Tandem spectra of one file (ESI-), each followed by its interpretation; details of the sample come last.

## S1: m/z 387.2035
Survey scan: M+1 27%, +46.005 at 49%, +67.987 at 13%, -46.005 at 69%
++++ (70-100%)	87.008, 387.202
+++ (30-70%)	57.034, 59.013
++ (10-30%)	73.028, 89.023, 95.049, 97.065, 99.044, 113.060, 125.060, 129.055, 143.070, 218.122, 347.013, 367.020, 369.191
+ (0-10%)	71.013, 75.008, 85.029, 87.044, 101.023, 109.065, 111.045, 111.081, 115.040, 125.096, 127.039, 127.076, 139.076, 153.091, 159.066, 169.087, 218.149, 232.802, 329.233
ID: Best ion formula, uncertain: C19H31O8-. The call may need more than this one scan. Observed at 76 s.

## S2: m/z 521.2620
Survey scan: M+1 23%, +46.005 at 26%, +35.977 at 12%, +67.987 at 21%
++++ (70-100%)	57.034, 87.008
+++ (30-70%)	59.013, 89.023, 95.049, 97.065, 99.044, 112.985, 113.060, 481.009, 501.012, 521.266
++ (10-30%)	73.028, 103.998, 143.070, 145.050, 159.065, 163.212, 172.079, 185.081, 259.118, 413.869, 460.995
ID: Ranked ion formulas (unconfirmed): C25H37N4O8- (score 0.09, explains 75%). Observed at 78 s.

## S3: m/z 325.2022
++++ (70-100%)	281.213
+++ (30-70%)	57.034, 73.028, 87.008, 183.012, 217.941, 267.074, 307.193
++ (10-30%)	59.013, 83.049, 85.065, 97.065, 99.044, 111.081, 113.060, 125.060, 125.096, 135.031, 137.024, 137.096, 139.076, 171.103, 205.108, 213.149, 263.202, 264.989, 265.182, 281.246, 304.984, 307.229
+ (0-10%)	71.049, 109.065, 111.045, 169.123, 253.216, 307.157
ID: Best ion formula, uncertain: C18H29O5-. The spectrum may be mixed. Observed at 79 s.

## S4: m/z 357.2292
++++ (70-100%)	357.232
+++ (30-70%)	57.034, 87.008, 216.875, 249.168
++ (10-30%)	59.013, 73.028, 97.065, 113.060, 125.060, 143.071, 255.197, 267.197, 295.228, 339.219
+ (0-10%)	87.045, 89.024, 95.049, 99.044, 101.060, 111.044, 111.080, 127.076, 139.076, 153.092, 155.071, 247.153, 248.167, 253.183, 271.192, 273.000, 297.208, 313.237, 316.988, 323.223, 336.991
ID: Unassigned. The spectrum may be mixed. Observed at 84 s.

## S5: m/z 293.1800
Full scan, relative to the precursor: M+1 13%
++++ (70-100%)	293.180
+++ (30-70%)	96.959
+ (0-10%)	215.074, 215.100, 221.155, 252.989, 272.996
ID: C14H29O4S-; most likely C14H30O4S as [M-H]-. No structure assigned. Observed at 87 s.

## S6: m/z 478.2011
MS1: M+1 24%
++++ (70-100%)	478.201 [C24H33NO7P- precursor]
+++ (30-70%)	272.033 [C10H11NO6P-]
++ (10-30%)	180.079, 217.946
+ (0-10%)	78.958, 165.055, 193.074, 210.077, 272.000, 446.185
ID: Best ion formula, uncertain: C24H33NO7P-. Estimated probability 0.50. Observed at 90 s.

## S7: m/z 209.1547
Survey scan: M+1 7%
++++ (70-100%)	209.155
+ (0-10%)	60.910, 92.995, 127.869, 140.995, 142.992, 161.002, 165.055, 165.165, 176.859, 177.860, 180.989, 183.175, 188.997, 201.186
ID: Best ion formula, uncertain: C13H21O2-. This ion alone may not settle the call. Observed at 91 s.

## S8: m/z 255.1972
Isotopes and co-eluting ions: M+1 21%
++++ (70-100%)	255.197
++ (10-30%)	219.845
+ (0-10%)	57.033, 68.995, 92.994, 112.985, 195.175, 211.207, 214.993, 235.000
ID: Best ion formula, uncertain: C15H27O3-. A better scan would help confirm this. Observed at 100 s.

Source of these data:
Source: Danio rerio
Acquired on: Thermo Q Exactive HF-X Orbitrap
Time: 4 weeks
Method: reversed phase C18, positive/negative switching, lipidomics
Material: muscle
Genotype: tango2 mutant
Sample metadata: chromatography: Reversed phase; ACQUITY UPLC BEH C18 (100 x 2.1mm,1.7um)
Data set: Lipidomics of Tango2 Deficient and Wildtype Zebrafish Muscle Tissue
